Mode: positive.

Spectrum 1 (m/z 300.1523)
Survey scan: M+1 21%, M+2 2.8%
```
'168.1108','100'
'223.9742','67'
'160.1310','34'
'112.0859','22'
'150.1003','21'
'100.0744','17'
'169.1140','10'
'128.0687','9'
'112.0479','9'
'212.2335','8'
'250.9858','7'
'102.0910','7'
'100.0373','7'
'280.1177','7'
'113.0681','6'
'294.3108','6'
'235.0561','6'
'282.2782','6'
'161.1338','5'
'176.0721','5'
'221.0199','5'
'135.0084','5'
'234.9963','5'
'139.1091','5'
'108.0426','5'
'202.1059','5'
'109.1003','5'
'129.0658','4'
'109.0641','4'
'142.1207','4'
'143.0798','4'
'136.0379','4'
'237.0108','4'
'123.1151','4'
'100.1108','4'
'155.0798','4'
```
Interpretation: Losses from the precursor: C5H8O4 to 168.1108. Small ions: 112.0859 C5H10N3+, 102.0910 C5H12NO+. Formula: undetermined. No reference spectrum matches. Retention 245 s. CE 22.

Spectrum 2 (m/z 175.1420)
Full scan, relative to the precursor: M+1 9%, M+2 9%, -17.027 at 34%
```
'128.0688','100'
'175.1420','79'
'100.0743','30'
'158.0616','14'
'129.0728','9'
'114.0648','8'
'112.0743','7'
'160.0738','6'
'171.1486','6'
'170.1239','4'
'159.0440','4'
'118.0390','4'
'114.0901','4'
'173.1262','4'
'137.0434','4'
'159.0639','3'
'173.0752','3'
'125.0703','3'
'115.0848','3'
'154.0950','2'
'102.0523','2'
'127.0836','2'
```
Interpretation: Formula: undetermined. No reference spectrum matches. Retention 260 s. CE 12.

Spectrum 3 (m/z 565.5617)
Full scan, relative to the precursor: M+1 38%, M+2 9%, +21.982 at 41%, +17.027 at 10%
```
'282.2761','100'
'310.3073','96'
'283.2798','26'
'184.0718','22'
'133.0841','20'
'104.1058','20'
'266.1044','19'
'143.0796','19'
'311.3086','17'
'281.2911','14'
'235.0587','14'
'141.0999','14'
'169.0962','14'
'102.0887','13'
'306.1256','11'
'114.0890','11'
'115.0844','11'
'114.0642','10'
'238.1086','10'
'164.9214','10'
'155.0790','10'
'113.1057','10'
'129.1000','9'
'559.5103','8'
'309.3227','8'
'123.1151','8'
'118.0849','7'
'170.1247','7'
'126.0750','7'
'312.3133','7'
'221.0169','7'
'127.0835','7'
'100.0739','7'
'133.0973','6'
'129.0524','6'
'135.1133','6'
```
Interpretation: Ion formula C36H73N2O2+; adduct and structure open. This scan alone may not settle the call. Retention 271 s. CE 43.

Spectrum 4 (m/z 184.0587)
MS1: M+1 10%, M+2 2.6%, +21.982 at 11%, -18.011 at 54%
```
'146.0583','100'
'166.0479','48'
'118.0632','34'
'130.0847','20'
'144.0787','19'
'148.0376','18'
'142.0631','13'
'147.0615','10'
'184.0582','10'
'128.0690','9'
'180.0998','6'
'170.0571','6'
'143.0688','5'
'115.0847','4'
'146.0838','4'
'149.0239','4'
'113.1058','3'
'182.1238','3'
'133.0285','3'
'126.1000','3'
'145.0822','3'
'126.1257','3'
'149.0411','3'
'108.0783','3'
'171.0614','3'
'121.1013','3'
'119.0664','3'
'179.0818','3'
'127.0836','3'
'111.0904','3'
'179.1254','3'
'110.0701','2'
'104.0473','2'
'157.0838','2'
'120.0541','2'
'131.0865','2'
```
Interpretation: Losses from the precursor: H2O to 166.0479, 2 H2O to 148.0376. Small ions: 118.0632 C8H8N+. Formula: undetermined. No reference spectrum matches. Retention 278 s. CE 12.

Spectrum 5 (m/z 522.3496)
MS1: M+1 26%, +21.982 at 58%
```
'184.0715','100' C5H15NO4P+
'104.1056','56' C5H14NO+
'124.9984','14' C2H6O4P+
'238.1076','6'
'141.1003','5'
'185.0748','5'
'112.8940','5'
'115.0849','4'
'146.9797','4'
'113.1060','4'
'166.0600','4'
'127.0838','3'
'105.1089','3'
'143.0801','3'
'202.0856','3'
'111.0897','3'
'266.1022','2'
'102.0900','2'
'169.0952','2'
```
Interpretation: Ion formula C26H53NO7P+; adduct and structure open. Class: Glycerophospholipids. This scan alone may not settle the call. Retention 280 s. CE 39.

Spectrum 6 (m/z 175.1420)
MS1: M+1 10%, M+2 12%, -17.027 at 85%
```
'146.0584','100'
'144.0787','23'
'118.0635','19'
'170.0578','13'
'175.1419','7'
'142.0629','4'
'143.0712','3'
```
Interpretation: Best ion formula, uncertain: C8H19N2O2+. This ion alone may not settle the call. Some main peaks are unassigned, so the spectrum may be mixed. Retention 294 s. CE 12.

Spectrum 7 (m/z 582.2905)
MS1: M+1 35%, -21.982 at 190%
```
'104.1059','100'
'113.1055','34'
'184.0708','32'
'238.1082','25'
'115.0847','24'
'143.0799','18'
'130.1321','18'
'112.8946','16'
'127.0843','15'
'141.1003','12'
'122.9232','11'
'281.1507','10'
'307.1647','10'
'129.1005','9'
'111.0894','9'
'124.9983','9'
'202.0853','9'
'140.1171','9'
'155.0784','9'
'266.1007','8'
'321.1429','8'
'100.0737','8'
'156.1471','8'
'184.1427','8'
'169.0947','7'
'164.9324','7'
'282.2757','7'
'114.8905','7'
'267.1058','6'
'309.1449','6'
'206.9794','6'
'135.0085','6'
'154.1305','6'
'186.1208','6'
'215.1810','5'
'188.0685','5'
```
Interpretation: Best ion formula, uncertain: C28H50KNO7P+. This ion alone may not settle the call. Retention 295 s. CE 44.

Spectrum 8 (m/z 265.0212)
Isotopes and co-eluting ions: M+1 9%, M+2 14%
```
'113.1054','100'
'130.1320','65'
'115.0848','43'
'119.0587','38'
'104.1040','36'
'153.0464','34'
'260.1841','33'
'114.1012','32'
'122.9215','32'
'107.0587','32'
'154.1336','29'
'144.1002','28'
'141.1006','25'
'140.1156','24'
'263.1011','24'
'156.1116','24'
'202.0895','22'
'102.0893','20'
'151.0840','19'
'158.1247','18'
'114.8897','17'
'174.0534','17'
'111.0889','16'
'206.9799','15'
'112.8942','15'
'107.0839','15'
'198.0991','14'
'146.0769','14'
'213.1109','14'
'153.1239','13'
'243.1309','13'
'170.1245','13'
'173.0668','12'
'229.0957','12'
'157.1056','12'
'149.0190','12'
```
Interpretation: Small ions: 107.0587 C6H7N2+. Formula: undetermined. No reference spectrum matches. Retention 301 s. CE 19.

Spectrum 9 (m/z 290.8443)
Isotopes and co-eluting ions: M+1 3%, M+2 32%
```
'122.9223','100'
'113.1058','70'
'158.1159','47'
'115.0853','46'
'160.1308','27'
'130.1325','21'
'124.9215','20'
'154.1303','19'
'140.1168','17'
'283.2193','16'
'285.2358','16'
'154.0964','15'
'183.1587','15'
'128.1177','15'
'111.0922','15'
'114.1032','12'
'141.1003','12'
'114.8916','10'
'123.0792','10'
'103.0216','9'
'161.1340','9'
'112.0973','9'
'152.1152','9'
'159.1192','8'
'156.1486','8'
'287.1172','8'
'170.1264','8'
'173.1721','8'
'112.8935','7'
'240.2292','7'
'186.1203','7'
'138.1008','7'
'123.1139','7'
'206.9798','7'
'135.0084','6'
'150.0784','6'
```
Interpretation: Formula: undetermined. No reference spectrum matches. Retention 306 s. CE 20.8.

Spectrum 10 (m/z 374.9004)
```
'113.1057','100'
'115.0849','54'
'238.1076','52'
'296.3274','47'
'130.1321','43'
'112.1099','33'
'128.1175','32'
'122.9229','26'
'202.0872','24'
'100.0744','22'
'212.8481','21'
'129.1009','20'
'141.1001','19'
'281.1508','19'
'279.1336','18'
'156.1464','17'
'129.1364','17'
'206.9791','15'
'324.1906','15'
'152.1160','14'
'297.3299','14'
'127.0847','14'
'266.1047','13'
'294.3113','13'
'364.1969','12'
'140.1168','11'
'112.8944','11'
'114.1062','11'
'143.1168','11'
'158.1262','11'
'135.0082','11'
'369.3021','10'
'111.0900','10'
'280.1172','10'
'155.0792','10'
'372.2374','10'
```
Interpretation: Small ions: 143.1168 C7H15N2O+, 140.1168 C7H14N3+, 130.1321 C6H16N3+, 115.0849 C5H11N2O+, 113.1057 C6H13N2+, 111.0900 C6H11N2+. Formula: undetermined. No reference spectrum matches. The spectrum may be mixed. Retention 308 s. CE 28.

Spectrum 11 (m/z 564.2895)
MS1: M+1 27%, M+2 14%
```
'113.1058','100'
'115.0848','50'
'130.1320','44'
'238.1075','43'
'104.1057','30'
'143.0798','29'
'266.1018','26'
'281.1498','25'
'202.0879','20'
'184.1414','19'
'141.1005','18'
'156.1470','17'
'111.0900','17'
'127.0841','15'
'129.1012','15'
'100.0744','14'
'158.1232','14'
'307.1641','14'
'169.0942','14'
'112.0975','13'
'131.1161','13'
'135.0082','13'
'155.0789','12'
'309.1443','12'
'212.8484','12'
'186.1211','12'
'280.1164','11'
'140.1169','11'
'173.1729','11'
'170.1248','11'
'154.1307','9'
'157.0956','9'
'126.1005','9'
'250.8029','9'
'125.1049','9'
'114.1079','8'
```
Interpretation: Small ions: 143.0798 C6H11N2O2+, 140.1169 C7H14N3+, 130.1320 C6H16N3+, 115.0848 C5H11N2O+, 113.1058 C6H13N2+, 111.0900 C6H11N2+, 104.1057 C5H14NO+. Formula: undetermined. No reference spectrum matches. Retention 317 s. CE 43.

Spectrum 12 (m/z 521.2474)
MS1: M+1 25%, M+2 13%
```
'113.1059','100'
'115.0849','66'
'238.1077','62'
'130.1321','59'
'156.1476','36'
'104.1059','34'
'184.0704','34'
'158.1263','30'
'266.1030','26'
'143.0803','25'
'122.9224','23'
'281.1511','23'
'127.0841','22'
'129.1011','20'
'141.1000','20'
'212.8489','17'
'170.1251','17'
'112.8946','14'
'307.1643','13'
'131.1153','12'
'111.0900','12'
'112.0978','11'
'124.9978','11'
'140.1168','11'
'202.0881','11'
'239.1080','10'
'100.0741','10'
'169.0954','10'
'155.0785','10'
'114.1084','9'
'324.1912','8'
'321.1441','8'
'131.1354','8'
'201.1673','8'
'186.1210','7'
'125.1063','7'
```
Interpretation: Small ions: 156.1476 C8H18N3+, 143.0803 C6H11N2O2+, 140.1168 C7H14N3+, 130.1321 C6H16N3+, 125.1063 C7H13N2+, 115.0849 C5H11N2O+, 113.1059 C6H13N2+, 111.0900 C6H11N2+, 104.1059 C5H14NO+. Formula: undetermined. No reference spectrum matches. Retention 317 s. CE 39.

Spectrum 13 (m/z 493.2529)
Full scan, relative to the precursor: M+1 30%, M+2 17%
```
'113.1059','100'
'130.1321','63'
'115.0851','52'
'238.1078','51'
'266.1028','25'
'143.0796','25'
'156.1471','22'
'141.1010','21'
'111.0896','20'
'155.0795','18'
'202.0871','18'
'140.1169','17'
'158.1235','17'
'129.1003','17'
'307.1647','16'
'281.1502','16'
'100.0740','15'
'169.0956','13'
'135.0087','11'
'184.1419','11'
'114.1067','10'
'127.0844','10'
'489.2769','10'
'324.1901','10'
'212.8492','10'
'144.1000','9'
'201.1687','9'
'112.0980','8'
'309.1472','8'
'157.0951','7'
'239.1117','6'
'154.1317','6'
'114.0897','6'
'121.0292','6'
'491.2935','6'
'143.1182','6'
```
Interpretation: Small ions: 154.1317 C8H16N3+, 143.0796 C6H11N2O2+, 140.1169 C7H14N3+, 130.1321 C6H16N3+, 115.0851 C5H11N2O+, 113.1059 C6H13N2+. Formula: undetermined. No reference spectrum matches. Retention 331 s. CE 37.

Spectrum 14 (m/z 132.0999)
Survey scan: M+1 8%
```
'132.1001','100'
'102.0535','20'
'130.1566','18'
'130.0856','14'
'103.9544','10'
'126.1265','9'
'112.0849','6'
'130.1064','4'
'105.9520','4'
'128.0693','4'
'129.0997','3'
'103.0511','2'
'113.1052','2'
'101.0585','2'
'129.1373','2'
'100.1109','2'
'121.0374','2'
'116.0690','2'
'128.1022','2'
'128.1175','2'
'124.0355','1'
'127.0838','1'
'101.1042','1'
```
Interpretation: Losses from the precursor: CH5N to 101.0585. Small ions: 130.0856 C6H12NO2+, 116.0690 C5H10NO2+, 102.0535 C4H8NO2+, 100.1109 C6H14N+. Formula: undetermined. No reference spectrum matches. Retention 350 s. CE 8.1.

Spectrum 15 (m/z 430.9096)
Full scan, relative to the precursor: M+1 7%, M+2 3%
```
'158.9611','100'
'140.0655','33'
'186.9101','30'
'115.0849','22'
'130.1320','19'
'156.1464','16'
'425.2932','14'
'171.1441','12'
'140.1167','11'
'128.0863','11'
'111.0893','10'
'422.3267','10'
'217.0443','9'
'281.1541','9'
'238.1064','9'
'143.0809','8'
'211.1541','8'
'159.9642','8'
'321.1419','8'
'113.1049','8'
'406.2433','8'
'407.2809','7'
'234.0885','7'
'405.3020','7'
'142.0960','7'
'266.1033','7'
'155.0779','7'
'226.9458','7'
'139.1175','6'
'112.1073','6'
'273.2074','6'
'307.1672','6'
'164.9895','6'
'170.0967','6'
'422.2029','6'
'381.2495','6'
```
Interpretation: Small ions: 142.0960 C6H12N3O+, 140.1167 C7H14N3+, 130.1320 C6H16N3+, 115.0849 C5H11N2O+. Formula: undetermined. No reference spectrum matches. Retention 356 s. CE 32.

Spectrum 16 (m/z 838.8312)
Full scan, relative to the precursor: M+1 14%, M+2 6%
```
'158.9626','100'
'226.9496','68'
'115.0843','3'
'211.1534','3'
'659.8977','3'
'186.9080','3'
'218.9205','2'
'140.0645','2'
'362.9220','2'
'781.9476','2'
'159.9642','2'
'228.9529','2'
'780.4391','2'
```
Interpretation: Likely salt cluster ion: C12O12F18Na7+. Retention 358 s. CE 65.

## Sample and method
Organism: Homo sapiens
Mass spectrometer: Agilent 6550 QTOF
Method: HILIC positive mode
Material: follicular fluid
Clinical group: unexplained infertility
Sample: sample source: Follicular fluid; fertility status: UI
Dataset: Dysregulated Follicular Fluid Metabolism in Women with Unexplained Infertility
